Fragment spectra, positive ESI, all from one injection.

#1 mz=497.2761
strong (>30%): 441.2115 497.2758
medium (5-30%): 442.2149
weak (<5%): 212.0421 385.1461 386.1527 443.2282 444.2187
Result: Tentative composition C26H34N8NaO+. This scan alone may not settle the call. RT 5.7 min.
Annotated peaks: m/z 497.2758 C26H34N8NaO+ (precursor); m/z 443.2282 C22H28N8NaO+ (C4H6 lost); m/z 441.2115 C22H26N8NaO+ (C4H8 lost)

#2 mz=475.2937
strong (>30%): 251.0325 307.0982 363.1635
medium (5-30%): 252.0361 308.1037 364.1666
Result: Tentative composition C26H35N8O+. This ion alone may not settle the call. Much of the strong signal is not assigned to this ion. RT 5.7 min.

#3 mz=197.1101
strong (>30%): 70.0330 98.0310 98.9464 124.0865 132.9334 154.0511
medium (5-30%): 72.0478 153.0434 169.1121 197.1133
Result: Formula: undetermined. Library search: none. RT 3.3 min.

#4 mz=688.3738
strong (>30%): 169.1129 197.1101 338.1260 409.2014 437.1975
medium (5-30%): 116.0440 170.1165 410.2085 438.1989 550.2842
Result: Formula: undetermined. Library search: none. RT 3.4 min.

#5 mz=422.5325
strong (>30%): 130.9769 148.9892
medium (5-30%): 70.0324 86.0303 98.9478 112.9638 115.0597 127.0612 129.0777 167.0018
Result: Reads as inorganic or metal-containing ion. RT 2.5 min.

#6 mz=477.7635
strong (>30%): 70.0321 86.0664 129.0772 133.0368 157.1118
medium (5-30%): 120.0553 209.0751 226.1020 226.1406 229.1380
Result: Formula: undetermined. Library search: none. RT 2.9 min.

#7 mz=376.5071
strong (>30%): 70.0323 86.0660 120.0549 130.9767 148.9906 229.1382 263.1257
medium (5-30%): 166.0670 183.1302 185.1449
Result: Reads as inorganic or metal-containing ion. This scan alone may not settle the call. RT 3.0 min.

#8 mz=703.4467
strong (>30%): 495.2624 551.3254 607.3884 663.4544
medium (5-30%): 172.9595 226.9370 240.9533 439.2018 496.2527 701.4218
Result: Tentative composition C42H65NaO5P+. RT 8.5 min.
Annotated peaks: m/z 663.4544 C42H64O4P+ (HNaO lost); m/z 607.3884 C36H57NaO4P+ (C6H8O lost); m/z 551.3254 C32H49NaO4P+; m/z 495.2624 C28H41NaO4P+

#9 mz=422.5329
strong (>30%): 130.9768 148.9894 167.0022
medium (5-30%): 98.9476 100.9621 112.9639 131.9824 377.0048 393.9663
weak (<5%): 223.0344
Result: Reads as inorganic or metal-containing ion. RT 4.5 min.

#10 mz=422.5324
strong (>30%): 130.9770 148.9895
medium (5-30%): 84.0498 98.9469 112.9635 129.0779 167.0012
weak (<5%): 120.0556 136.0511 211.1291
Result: Reads as inorganic or metal-containing ion. RT 3.0 min.

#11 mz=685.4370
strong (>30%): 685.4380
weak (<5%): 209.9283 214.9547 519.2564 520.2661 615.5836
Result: Tentative composition C42H63NaO4P+. This scan alone may not settle the call. RT 6.6 min.

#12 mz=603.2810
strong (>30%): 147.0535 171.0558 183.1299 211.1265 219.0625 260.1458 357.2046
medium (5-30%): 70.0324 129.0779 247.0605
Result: Formula: undetermined. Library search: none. RT 2.6 min.

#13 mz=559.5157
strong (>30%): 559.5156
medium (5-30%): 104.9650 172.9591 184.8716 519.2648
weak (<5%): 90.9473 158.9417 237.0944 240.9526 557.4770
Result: Reads as inorganic or metal-containing ion. RT 7.6 min.

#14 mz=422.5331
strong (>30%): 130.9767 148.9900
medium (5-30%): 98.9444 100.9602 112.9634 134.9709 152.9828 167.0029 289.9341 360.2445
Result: Reads as inorganic or metal-containing ion. RT 5.1 min.

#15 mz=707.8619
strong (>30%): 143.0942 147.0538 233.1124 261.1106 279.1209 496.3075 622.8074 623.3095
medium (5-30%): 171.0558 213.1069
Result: Formula: undetermined. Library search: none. RT 2.8 min.

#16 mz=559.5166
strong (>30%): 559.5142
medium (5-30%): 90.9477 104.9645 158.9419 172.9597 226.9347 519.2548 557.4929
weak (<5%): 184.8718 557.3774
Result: Reads as inorganic or metal-containing ion. RT 8.0 min.

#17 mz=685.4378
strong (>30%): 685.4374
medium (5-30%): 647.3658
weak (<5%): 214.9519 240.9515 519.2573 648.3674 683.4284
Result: Tentative composition C42H63NaO4P+. This ion alone may not settle the call. RT 7.8 min.

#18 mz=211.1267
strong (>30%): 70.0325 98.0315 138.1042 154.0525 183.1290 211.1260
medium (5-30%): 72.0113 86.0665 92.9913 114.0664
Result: Formula: undetermined. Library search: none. RT 3.3 min.

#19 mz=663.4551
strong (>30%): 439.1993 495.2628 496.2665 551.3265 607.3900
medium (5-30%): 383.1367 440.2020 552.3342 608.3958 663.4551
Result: The ion is C42H64O4P+. This scan alone may not settle the call. RT 8.4 min.

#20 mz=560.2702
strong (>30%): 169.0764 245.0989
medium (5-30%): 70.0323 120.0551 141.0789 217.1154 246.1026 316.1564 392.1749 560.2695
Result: Formula: undetermined. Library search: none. RT 2.7 min.

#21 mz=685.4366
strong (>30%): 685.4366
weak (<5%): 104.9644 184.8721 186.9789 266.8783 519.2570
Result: The ion is C42H63NaO4P+. This ion alone may not settle the call. RT 7.1 min.

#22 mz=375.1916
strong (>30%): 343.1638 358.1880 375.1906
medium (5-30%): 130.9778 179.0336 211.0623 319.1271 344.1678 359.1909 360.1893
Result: Tentative composition C20H27N2O5+. This ion alone may not settle the call. RT 4.6 min.

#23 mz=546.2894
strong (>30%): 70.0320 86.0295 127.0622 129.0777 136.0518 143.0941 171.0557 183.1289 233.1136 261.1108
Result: Formula: undetermined. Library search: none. RT 2.7 min.

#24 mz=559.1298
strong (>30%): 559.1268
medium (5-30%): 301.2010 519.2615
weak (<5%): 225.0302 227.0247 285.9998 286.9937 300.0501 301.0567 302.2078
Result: Tentative composition C26H25ClN6NaO3S+. This scan alone may not settle the call. RT 6.2 min.

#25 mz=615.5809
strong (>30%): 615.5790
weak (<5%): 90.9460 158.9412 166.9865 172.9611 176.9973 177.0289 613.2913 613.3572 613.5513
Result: Tentative composition C38H76N2NaO2+. This scan alone may not settle the call. RT 8.9 min.

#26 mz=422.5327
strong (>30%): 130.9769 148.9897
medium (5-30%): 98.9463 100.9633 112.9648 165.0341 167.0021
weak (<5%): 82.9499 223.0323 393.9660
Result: Reads as inorganic or metal-containing ion. RT 3.9 min.

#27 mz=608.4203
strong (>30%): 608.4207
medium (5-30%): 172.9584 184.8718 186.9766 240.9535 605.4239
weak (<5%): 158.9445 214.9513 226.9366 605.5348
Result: Tentative composition C31H64NO6P2+. This scan alone may not settle the call. RT 7.9 min.

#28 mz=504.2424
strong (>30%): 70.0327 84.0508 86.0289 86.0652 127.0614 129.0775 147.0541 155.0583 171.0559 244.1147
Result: Formula: undetermined. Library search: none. RT 2.6 min.

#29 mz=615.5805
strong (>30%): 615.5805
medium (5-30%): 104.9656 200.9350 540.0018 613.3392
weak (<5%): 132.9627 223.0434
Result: Reads as inorganic or metal-containing ion. This scan alone may not settle the call. RT 6.5 min.

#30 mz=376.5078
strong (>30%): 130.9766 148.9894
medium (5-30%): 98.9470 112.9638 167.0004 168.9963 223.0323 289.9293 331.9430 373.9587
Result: Reads as inorganic or metal-containing ion. RT 3.9 min.

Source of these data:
Species named by the depositors: Skin microbe isolates
Mass spectrometer: impact HD
This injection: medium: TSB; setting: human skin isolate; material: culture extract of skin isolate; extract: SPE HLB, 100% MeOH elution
Dataset: Human Skin Microbiome Isolates
Keywords: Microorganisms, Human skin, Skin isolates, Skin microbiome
